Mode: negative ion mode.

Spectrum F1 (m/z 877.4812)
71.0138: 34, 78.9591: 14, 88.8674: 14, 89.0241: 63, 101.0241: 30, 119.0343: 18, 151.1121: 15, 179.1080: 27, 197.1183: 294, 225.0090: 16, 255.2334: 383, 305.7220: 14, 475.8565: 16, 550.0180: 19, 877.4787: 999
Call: Ion formula probably C43H73O18-. Confidence 0.59. Collision energy 27.5.
Peak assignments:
71.0138 C3H3O2-
89.0241 C3H5O3-
101.0241 C4H5O3-
119.0343 C4H7O4-
179.1080 C11H15O2-
197.1183 C11H17O3-
255.2334 C16H31O2-
877.4787 C43H73O18- (precursor)

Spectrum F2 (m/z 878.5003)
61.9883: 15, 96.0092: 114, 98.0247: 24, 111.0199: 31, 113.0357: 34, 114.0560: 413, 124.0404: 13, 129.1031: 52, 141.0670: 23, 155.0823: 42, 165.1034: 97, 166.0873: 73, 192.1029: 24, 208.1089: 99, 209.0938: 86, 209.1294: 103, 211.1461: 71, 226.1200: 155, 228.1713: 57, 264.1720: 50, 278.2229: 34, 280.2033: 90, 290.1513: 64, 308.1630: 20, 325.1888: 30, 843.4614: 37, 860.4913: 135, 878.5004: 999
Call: Mass differences fit H2O to 860.4913. By mass alone: 165.1034 C9H13N2O-, 141.0670 C6H9N2O2-, 129.1031 C6H13N2O-, 114.0560 C5H8NO2-, 113.0357 C4H5N2O2-, 111.0199 C4H3N2O2-, 98.0247 C4H4NO2-, 96.0092 C4H2NO2-. Collision energy 27.5.

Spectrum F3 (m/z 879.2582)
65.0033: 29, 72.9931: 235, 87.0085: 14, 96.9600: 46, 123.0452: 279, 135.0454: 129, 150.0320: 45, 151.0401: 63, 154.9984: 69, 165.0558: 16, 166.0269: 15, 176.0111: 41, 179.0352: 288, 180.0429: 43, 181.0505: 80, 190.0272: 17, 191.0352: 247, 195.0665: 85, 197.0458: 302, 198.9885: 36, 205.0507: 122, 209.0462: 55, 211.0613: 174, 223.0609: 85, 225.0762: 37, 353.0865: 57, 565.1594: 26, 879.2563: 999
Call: By mass alone: 123.0452 C7H7O2-, 72.9931 C2HO3-. Collision energy 27.5.

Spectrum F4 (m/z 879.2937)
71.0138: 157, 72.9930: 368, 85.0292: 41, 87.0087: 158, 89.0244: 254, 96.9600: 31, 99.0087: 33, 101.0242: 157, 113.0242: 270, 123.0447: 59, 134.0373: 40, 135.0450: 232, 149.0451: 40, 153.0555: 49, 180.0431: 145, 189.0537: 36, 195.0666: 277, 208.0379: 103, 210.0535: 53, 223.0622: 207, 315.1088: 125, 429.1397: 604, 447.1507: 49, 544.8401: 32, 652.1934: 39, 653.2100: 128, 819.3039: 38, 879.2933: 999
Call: By mass alone: 113.0242 C5H5O3-, 101.0242 C4H5O3-, 99.0087 C4H3O3-, 89.0244 C3H5O3-, 87.0087 C3H3O3-, 85.0292 C4H5O2-, 72.9930 C2HO3-, 71.0138 C3H3O2-. Collision energy 27.5.

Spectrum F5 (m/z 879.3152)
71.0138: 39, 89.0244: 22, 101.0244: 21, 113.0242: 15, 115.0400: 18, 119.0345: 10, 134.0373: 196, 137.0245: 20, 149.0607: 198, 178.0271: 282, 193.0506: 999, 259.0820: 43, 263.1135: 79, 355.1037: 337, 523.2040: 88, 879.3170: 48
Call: Ion formula probably C38H55O23-. Confidence 0.80. Collision energy 27.5.
Peak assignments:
134.0373 C8H6O2-•
149.0607 C9H9O2-
178.0271 C9H6O4-•
193.0506 C10H9O4-
259.0820 C11H15O7-
263.1135 C11H19O7-
355.1037 C16H19O9-
523.2040 C22H35O14-
879.3170 C38H55O23- (precursor)

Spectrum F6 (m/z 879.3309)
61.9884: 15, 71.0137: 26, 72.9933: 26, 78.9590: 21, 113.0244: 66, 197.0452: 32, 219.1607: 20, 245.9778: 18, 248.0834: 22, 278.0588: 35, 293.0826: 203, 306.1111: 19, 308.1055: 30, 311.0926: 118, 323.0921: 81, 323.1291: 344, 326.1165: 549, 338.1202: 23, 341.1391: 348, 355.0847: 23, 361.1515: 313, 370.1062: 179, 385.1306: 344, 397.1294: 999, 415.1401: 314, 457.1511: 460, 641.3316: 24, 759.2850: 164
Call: Ion formula probably C42H55O20-. Confidence 0.60. Collision energy 27.5.
Peak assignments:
113.0244 C5H5O3-
293.0826 C18H13O4-
311.0926 C18H15O5-
323.0921 C19H15O5-
323.1291 C20H19O4-
326.1165 C19H18O5-•
341.1391 C20H21O5-
361.1515 C16H25O9-
370.1062 C20H18O7-•
385.1306 C21H21O7-
397.1294 C22H21O7-
415.1401 C22H23O8-
457.1511 C24H25O9-
759.2850 C38H47O16-

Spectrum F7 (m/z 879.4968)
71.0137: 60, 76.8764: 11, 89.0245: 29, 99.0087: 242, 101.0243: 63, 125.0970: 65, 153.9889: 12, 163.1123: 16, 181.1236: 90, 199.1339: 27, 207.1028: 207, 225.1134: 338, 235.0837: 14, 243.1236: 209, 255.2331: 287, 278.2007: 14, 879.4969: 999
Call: C43H75O18-; most likely C43H76O18 as [M-H]-. No structure assigned. Confidence 0.86. Collision energy 27.5.
Peak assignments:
71.0137 C3H3O2-
89.0245 C3H5O3-
99.0087 C4H3O3-
101.0243 C4H5O3-
125.0970 C8H13O-
163.1123 C11H15O-
181.1236 C11H17O2-
199.1339 C11H19O3-
207.1028 C12H15O3-
225.1134 C12H17O4-
243.1236 C12H19O5-
255.2331 C16H31O2-
879.4969 C43H75O18- (precursor)

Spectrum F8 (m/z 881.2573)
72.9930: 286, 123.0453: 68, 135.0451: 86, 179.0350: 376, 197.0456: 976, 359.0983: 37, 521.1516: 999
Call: By mass alone: 123.0453 C7H7O2-, 72.9930 C2HO3-. Collision energy 27.5.

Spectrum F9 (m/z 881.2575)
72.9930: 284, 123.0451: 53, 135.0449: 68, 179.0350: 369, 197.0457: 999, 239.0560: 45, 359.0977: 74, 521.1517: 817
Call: By mass alone: 123.0451 C7H7O2-, 72.9930 C2HO3-. Collision energy 27.5.

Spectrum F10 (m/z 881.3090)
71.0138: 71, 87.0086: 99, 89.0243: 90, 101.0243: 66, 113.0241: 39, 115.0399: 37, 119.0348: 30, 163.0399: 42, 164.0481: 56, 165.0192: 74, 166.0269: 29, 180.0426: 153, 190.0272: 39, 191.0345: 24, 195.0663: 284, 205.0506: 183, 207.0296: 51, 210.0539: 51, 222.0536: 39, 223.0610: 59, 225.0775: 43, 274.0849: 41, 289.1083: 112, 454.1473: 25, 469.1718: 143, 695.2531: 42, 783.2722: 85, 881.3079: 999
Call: By mass alone: 115.0399 C5H7O3-, 113.0241 C5H5O3-, 101.0243 C4H5O3-, 89.0243 C3H5O3-, 87.0086 C3H3O3-, 71.0138 C3H3O2-. Collision energy 27.5.

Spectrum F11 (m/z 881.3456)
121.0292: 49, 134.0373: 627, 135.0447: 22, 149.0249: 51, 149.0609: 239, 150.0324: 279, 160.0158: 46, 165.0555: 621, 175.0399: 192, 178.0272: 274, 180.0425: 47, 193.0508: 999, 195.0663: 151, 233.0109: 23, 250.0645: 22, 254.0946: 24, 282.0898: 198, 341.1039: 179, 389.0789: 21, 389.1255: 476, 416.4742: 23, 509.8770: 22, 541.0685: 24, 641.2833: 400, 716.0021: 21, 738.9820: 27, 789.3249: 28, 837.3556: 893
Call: Ion formula probably C42H57O20-. Confidence 0.60. Collision energy 27.5.
Peak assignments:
121.0292 C7H5O2-
134.0373 C8H6O2-•
149.0249 C8H5O3-
149.0609 C9H9O2-
150.0324 C8H6O3-•
165.0555 C9H9O3-
175.0399 C10H7O3-
178.0272 C9H6O4-•
193.0508 C10H9O4-
195.0663 C10H11O4-
282.0898 C17H14O4-•
341.1039 C19H17O6-
389.1255 C20H21O8-
641.2833 C31H45O14-
837.3556 C41H57O18- (CO2 lost)

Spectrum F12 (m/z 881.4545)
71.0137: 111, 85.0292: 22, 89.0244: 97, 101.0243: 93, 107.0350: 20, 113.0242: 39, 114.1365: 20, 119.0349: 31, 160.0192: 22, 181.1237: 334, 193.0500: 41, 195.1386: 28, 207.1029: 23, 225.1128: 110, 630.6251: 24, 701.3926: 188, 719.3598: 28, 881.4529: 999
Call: Ion formula probably C45H69O17-. Confidence 0.64. Collision energy 27.5.
Peak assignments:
71.0137 C3H3O2-
85.0292 C4H5O2-
89.0244 C3H5O3-
101.0243 C4H5O3-
107.0350 C3H7O4-
113.0242 C5H5O3-
119.0349 C4H7O4-
181.1237 C11H17O2-
193.0500 C10H9O4-
195.1386 C12H19O2-
207.1029 C12H15O3-
225.1128 C12H17O4-
701.3926 C39H57O11-
881.4529 C45H69O17- (precursor)

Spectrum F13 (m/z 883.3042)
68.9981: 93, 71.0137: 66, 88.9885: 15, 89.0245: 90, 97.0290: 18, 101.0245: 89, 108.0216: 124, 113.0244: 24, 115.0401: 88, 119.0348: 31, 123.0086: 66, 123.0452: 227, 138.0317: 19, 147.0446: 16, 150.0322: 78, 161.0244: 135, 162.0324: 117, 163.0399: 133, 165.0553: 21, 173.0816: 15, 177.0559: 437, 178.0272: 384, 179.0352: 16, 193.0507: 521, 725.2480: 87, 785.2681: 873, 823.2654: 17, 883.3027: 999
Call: By mass alone: 123.0452 C7H7O2-, 115.0401 C5H7O3-, 101.0245 C4H5O3-, 89.0245 C3H5O3-, 71.0137 C3H3O2-. Collision energy 27.5.

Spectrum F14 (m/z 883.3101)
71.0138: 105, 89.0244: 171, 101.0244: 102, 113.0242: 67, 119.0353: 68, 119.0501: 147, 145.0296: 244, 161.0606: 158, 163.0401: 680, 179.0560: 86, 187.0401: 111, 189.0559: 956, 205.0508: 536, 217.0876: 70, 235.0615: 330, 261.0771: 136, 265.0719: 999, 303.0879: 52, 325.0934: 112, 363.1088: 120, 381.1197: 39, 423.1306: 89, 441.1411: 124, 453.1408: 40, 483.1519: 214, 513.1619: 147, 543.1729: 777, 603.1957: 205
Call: By mass alone: 119.0353 C4H7O4-, 113.0242 C5H5O3-, 101.0244 C4H5O3-, 89.0244 C3H5O3-, 71.0138 C3H3O2-. Collision energy 27.5.

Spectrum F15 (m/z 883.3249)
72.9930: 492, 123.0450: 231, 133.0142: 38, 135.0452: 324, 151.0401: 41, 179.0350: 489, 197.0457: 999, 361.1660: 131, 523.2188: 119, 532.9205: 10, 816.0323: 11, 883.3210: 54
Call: By mass alone: 123.0450 C7H7O2-, 72.9930 C2HO3-. Collision energy 27.5.

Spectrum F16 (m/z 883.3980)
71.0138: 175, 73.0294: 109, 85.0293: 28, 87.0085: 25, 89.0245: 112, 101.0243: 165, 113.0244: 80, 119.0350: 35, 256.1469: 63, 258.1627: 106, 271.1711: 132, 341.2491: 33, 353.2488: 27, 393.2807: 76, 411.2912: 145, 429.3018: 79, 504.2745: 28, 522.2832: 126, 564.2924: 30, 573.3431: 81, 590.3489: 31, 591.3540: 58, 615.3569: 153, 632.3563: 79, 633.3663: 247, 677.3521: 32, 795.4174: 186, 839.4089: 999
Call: C43H63O19-; most likely C43H64O19 as [M-H]-. No structure assigned. Confidence 0.86. Collision energy 27.5.
Peak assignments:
71.0138 C3H3O2-
73.0294 C3H5O2-
89.0245 C3H5O3-
101.0243 C4H5O3-
113.0244 C5H5O3-
258.1627 C17H22O2-•
271.1711 C18H23O2-
393.2807 C27H37O2-
411.2912 C27H39O3-
429.3018 C27H41O4-
522.2832 C28H42O9-•
573.3431 C33H49O8-
591.3540 C33H51O9-
615.3569 C35H51O9-
633.3663 C35H53O10-
795.4174 C41H63O15- (C2O4 lost)
839.4089 C42H63O17- (CO2 lost)

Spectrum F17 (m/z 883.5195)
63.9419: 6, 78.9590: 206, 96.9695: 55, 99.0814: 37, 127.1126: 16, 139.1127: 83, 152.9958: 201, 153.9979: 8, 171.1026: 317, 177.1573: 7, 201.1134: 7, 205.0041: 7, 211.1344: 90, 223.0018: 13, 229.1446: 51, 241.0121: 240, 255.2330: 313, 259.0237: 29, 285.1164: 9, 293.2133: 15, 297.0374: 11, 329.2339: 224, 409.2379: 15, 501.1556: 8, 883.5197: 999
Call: By mass alone: 171.1026 C9H15O3-, 139.1127 C9H15O-, 99.0814 C6H11O-. Collision energy 27.5.

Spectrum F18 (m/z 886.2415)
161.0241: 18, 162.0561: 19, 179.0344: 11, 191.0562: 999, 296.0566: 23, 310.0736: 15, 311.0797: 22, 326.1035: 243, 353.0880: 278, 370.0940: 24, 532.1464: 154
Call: C41H44NO21-; most likely C39H41NO19 as [M+CH3COO]-. No structure assigned. Confidence 0.74. Collision energy 27.5.
Peak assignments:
191.0562 C7H11O6-
326.1035 C18H16NO5-
353.0880 C16H17O9-
532.1464 C25H26NO12-

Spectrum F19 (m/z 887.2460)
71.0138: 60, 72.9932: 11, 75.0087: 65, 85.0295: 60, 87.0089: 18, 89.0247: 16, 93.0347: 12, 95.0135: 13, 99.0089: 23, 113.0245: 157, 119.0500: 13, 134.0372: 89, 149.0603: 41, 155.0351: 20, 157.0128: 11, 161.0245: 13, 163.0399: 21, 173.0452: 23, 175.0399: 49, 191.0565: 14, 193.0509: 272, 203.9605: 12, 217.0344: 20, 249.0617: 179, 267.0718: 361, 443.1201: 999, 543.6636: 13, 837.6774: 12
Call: Ion formula probably C38H47O24-. Confidence 0.82. Collision energy 27.5.
Peak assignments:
71.0138 C3H3O2-
75.0087 C2H3O3-
85.0295 C4H5O2-
113.0245 C5H5O3-
149.0603 C9H9O2-
175.0399 C10H7O3-
193.0509 C10H9O4-
249.0617 C9H13O8-
267.0718 C9H15O9-
443.1201 C19H23O12-

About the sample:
Organism listed for the study: Coptis chinensis
Instrument: Q Exactive
Dataset: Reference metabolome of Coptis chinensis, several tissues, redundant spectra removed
